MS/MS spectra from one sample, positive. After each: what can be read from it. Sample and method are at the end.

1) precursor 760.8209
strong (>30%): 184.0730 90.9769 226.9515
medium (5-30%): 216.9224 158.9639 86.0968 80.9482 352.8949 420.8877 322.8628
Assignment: Likely salt cluster ion: C10H10O20ClNa12+. Confidence 0.61. Retention 19.3 min.

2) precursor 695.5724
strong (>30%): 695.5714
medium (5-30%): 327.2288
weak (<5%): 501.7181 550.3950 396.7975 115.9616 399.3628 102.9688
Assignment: Tentative composition C47H76NaO2+. This ion alone may not settle the call. Retention 19.3 min.

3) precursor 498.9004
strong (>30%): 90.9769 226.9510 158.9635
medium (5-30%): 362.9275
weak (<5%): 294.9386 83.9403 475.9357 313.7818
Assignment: Likely salt cluster ion: C7H3O10F6Na6+. Confidence 0.96. Retention 19.5 min.

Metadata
Organism: Homo sapiens
Instrument: Q-Exactive HF
Treatment: after mindfulness training
Time: after training
Title: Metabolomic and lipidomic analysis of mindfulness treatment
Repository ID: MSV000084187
